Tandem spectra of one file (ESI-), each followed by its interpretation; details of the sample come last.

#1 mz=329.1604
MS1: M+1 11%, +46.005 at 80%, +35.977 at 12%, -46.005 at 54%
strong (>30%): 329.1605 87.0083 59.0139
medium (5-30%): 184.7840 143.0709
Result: Tentative composition C16H25O7-. This scan alone may not settle the call. tR 0.3 min. CE 30.
Assigned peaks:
- m/z 59.0139 C2H3O2-
- m/z 87.0083 C3H3O3-
- m/z 143.0709 C7H11O3-
- m/z 329.1605 precursor

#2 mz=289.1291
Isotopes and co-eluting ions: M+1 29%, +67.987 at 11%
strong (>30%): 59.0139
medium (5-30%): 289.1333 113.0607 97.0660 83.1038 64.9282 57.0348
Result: Tentative composition C13H21O7-. tR 0.3 min. CE 30.
Assigned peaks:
- m/z 57.0348 C3H5O-
- m/z 59.0139 C2H3O2-
- m/z 97.0660 C6H9O-
- m/z 113.0607 C6H9O2-

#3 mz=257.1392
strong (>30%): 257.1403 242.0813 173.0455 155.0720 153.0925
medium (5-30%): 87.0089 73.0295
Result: Tentative composition C13H21O5-. The spectrum may be mixed. tR 0.3 min. CE 30.
Assigned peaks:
- m/z 73.0295 C3H5O2-
- m/z 87.0089 C3H3O3-
- m/z 153.0925 C9H13O2-
- m/z 155.0720 C8H11O3-
- m/z 173.0455 C7H9O5- (C6H12 lost)
- m/z 257.1403 precursor

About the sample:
Species: Caenorhabditis elegans
Acquired on: Thermo Orbitrap ID-X Tribrid
Preparation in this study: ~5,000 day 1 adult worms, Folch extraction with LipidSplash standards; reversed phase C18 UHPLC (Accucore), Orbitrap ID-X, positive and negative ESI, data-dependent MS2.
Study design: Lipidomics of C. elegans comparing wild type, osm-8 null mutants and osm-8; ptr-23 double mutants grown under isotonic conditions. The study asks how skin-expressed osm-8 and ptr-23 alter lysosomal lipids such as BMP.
Method: negative mode lipidomics, C18
Medium: NGM plates with OP50, 51 mM NaCl
Genotype: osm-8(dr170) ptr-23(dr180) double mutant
Time: day 1 adult
Material: whole worms (day 1 adults)
Study: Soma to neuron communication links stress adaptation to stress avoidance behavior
